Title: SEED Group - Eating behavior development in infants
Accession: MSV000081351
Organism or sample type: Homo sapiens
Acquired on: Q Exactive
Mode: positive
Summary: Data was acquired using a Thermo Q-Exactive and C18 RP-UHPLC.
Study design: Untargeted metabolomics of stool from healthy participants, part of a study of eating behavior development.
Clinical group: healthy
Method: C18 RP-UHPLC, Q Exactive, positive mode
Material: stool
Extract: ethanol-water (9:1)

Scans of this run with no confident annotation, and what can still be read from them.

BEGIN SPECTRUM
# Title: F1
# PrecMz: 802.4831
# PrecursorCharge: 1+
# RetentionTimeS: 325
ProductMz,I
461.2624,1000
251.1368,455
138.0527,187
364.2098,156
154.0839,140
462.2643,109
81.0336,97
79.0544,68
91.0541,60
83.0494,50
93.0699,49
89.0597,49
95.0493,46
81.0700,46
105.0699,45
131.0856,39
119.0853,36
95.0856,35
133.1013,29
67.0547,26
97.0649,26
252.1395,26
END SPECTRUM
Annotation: Low-mass fragments fit 91.0541 C7H7+, 83.0494 C5H7O+, 81.0336 C5H5O+, 79.0544 C6H7+.

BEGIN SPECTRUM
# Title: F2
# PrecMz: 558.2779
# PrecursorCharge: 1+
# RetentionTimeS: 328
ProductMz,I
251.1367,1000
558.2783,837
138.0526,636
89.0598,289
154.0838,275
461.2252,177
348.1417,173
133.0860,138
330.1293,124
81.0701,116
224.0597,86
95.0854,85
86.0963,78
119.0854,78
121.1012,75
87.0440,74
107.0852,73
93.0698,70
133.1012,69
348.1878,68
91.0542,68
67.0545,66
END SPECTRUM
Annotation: Low-mass fragments fit 121.1012 C9H13+, 119.0854 C9H11+, 107.0852 C8H11+, 95.0854 C7H11+, 89.0598 C4H9O2+, 87.0440 C4H7O2+, 86.0963 C5H12N+, 81.0701 C6H9+. Possible markers: 89.0598 (polyethylene glycol unit).

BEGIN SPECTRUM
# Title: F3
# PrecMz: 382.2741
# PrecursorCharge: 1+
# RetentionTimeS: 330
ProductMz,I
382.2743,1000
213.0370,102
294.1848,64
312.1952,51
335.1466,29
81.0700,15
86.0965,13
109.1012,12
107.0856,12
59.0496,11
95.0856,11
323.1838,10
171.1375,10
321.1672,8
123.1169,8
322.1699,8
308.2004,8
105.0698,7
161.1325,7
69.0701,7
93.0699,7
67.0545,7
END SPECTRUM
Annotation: Ion formula probably C25H36NO2+. (p = 0.66)

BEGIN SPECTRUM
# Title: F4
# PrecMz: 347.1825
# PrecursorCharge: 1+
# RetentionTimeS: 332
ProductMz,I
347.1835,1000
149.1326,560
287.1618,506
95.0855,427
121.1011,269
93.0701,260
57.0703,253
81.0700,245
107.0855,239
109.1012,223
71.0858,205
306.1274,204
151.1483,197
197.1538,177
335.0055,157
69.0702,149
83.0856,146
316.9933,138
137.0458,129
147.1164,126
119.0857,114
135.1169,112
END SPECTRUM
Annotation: Ranked ion formulas (unconfirmed): C16H23N6O3+, score 0.13. Losses from the precursor: C2H4O2 to 287.1618. Low-mass fragments fit 149.1326 C11H17+, 121.1011 C9H13+, 109.1012 C8H13+, 107.0855 C8H11+, 95.0855 C7H11+, 93.0701 C7H9+, 81.0700 C6H9+, 57.0703 C4H9+.

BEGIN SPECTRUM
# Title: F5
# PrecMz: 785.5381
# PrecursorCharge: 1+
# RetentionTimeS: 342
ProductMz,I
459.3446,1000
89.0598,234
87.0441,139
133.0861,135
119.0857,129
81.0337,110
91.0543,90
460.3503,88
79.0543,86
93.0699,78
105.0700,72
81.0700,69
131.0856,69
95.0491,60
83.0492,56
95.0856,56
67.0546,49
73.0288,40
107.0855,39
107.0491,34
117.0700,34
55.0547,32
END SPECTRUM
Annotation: Low-mass fragments fit 119.0857 C9H11+, 105.0700 C8H9+, 93.0699 C7H9+, 91.0543 C7H7+, 89.0598 C4H9O2+, 87.0441 C4H7O2+, 81.0337 C5H5O+, 79.0543 C6H7+. Possible markers: 89.0598 (polyethylene glycol unit).

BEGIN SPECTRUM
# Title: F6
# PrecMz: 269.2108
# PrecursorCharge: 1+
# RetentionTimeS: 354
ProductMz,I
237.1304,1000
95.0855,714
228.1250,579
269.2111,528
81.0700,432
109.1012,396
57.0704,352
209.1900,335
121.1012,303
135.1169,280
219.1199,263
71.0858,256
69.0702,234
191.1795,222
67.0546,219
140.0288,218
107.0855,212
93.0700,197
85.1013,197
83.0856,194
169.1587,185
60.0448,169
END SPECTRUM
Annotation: Composition C16H29O3+; not identified further. (p = 0.91)

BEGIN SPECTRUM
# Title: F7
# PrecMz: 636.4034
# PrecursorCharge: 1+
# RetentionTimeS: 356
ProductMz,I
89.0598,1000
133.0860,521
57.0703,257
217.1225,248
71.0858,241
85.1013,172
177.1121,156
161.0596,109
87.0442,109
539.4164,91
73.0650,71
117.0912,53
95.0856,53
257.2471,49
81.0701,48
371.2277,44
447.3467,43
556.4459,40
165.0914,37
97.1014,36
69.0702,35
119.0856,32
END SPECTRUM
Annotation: Ranked ion formulas (unconfirmed): C35H59NO7P+, score 0.37. Low-mass fragments fit 117.0912 C6H13O2+, 95.0856 C7H11+, 89.0598 C4H9O2+, 87.0442 C4H7O2+, 85.1013 C6H13+, 73.0650 C4H9O+, 71.0858 C5H11+, 57.0703 C4H9+. Possible markers: 89.0598 (polyethylene glycol unit).

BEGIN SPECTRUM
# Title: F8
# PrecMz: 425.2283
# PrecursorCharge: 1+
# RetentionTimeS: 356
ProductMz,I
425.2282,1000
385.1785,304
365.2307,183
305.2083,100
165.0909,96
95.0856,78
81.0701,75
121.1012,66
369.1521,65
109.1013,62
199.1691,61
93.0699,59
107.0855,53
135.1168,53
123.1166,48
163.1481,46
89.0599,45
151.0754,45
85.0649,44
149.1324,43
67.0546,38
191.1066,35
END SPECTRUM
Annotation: Low-mass fragments fit 135.1168 C10H15+, 123.1166 C9H15+, 121.1012 C9H13+, 109.1013 C8H13+, 107.0855 C8H11+, 95.0856 C7H11+, 93.0699 C7H9+, 81.0701 C6H9+.

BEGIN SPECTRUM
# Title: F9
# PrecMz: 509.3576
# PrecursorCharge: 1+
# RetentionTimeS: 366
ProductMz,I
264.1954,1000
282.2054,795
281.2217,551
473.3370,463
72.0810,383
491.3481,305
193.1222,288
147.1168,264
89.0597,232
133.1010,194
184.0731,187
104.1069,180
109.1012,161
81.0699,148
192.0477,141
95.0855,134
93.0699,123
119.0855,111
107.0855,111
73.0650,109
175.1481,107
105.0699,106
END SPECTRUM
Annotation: Ion C28H49N2O6+, likely [M+H]+ of C28H48N2O6; structure open. (p = 0.83)

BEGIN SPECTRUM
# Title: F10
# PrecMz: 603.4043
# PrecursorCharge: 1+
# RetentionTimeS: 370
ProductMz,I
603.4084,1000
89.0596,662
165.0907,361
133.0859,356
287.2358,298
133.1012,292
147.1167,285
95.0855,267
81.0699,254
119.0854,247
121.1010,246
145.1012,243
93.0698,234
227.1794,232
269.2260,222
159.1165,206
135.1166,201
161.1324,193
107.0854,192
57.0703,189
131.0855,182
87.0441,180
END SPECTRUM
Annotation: Low-mass fragments fit 147.1167 C11H15+, 145.1012 C11H13+, 121.1010 C9H13+, 119.0854 C9H11+, 95.0855 C7H11+, 93.0698 C7H9+, 89.0596 C4H9O2+, 81.0699 C6H9+. Possible markers: 89.0596 (polyethylene glycol unit).

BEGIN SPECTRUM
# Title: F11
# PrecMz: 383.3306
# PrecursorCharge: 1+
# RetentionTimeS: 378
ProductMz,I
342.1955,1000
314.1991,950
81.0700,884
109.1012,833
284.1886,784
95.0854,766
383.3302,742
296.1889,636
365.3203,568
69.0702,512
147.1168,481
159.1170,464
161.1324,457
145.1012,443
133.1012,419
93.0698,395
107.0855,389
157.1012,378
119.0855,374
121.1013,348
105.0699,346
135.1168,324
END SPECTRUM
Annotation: Composition C27H43O+; not identified further. Likely class: Steroids and steroid derivatives. (p = 0.98).
Chance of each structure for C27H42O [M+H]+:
C=C(C)C=CCC(C)C1CCC2C3CC=C4CC(O)CCC4(C)C3CCC12C (in silico), p=14%
something else, p=86%

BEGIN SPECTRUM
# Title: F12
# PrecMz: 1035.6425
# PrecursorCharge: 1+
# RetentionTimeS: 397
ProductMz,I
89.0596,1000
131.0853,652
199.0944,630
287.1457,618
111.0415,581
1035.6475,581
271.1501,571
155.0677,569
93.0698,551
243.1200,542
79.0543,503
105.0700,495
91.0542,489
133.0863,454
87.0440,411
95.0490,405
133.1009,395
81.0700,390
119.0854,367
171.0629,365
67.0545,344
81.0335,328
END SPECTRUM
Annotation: Low-mass fragments fit 131.0853 C10H11+, 105.0700 C8H9+, 93.0698 C7H9+, 91.0542 C7H7+, 89.0596 C4H9O2+, 87.0440 C4H7O2+, 81.0700 C6H9+, 79.0543 C6H7+. Possible markers: 91.0542 (benzyl or tropylium), 89.0596 (polyethylene glycol unit).

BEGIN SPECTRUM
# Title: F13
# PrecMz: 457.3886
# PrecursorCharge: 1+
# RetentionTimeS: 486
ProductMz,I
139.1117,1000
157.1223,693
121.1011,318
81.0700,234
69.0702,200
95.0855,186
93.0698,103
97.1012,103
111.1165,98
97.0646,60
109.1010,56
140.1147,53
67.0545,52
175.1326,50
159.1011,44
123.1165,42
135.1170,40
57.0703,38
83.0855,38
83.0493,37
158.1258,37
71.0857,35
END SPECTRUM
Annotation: Ion formula probably C27H53O5+. (p = 0.64)

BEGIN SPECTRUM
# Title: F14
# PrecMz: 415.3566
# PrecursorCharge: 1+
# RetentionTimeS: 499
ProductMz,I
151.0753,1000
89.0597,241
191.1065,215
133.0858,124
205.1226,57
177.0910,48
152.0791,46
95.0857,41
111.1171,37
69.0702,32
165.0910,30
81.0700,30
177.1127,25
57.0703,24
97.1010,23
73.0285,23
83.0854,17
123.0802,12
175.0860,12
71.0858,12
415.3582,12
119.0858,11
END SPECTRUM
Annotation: Ion formula probably C28H47O2+. Likely class: Prenol lipids. (p = 0.87).
Chance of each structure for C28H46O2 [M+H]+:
CC(C)=CCCC(C)CCCC(C)CCCC1(C)CCc2cc(O)c(C)c(C)c2O1, p=14%
CC(C)=CCCC(C)CCCC(C)CCCC1(C)CCc2c(C)c(O)cc(C)c2O1, p=13%
something else, p=73%

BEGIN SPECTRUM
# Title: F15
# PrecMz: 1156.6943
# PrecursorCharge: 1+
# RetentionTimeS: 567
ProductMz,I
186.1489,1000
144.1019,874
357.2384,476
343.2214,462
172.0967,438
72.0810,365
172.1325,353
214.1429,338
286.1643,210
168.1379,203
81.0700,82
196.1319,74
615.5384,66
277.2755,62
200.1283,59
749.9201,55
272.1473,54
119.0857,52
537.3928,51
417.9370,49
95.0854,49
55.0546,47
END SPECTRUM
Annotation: Ion C56H98N7O18+, likely [M+NH4]+ of C56H94N6O18; structure open. (p = 0.83)
